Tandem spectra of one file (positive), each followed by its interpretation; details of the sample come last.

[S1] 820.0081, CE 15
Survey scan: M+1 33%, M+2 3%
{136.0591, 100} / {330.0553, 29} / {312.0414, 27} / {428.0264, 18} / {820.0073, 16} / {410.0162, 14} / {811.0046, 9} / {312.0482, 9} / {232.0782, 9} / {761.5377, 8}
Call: Reads as multiply charged ion. This ion alone may not settle the call. Confidence 0.90. tR 5.7 min.

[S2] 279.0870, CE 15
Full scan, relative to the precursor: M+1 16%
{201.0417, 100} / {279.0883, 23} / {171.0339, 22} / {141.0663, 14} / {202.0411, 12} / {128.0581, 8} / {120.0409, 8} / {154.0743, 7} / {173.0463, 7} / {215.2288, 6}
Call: Tentative formulas, best first: C12H12FN4O3+, score 0.13. Mass differences fit C6H6 to 201.0417. tR 5.7 min.

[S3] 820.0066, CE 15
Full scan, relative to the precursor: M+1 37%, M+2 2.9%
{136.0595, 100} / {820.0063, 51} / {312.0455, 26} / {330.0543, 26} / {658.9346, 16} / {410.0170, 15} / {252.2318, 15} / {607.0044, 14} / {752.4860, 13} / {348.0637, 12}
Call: Reads as multiply charged ion. This ion alone may not settle the call. Confidence 0.90. tR 5.7 min.

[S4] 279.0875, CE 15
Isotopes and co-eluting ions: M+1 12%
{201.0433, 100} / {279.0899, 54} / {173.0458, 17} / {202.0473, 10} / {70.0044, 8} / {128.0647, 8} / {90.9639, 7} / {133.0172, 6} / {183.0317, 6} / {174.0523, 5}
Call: Reads as iron adduct ion (FeC14H23S+). Confidence 0.65. tR 5.9 min.

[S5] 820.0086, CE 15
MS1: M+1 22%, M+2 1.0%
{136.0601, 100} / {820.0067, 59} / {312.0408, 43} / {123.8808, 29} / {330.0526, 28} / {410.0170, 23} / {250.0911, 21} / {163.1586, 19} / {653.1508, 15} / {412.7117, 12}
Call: Reads as multiply charged ion. This ion alone may not settle the call. Confidence 0.90. tR 5.7 min.

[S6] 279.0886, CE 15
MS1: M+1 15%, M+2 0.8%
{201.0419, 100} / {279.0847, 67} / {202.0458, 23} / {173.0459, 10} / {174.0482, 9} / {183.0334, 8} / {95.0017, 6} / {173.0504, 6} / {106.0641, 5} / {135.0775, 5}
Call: Reads as iron adduct ion (FeC14H23S+). Confidence 0.65. tR 5.8 min.

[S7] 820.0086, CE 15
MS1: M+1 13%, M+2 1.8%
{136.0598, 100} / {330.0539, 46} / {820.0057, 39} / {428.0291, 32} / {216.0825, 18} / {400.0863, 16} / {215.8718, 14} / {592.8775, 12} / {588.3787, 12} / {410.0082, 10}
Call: Reads as multiply charged ion. This ion alone may not settle the call. Confidence 0.90. tR 5.7 min.

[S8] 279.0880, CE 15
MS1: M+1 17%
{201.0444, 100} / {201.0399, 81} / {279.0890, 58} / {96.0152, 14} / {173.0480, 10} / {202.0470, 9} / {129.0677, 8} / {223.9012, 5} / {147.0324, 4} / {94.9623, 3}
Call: Tentative formulas, best first: C15H11N4O2+, score 0.15. Mass differences fit C6H6 to 201.0399. tR 5.8 min.

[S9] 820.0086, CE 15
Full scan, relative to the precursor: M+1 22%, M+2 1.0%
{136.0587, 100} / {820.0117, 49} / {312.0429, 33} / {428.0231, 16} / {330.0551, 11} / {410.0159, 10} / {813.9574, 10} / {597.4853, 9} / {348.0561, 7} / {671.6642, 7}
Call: Reads as multiply charged ion. This ion alone may not settle the call. Confidence 0.90. tR 5.7 min.

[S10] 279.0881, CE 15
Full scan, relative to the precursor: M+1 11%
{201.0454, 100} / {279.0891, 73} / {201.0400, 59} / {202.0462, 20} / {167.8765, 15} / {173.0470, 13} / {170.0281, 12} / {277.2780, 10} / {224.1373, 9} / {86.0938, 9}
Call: Tentative formulas, best first: C12H12FN4O3+, score 0.22. Mass differences fit C6H6 to 201.0400. tR 5.7 min.

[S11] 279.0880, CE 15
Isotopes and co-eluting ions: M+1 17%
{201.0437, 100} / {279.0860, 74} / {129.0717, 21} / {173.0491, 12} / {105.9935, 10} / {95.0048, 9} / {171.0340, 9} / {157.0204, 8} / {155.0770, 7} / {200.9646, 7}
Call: Tentative formulas, best first: C12H12FN4O3+, score 0.13. tR 5.8 min.

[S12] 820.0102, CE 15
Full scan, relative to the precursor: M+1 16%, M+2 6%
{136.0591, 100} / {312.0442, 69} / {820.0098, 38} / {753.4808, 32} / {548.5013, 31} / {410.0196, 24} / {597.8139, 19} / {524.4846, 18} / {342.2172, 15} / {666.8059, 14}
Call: Reads as multiply charged ion. This ion alone may not settle the call. Confidence 0.90. tR 5.6 min.

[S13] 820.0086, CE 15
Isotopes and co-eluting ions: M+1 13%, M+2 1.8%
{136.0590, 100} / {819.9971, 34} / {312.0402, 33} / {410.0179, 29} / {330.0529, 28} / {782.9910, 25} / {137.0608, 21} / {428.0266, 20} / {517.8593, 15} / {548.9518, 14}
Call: Reads as multiply charged ion. This ion alone may not settle the call. Confidence 0.90. tR 5.7 min.

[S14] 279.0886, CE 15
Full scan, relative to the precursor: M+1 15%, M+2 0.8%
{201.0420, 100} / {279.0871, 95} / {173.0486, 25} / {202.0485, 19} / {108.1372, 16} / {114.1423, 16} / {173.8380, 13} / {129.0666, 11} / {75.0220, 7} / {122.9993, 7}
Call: Reads as iron adduct ion (FeC14H23S+). Confidence 0.65. tR 5.8 min.

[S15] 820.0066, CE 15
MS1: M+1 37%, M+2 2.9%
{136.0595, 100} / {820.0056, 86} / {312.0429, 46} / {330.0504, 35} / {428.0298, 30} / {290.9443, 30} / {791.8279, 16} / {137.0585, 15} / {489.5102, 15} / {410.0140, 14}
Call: Reads as multiply charged ion. This ion alone may not settle the call. Confidence 0.90. tR 5.7 min.

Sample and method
Instrument: Waters SYNAPT G2-S
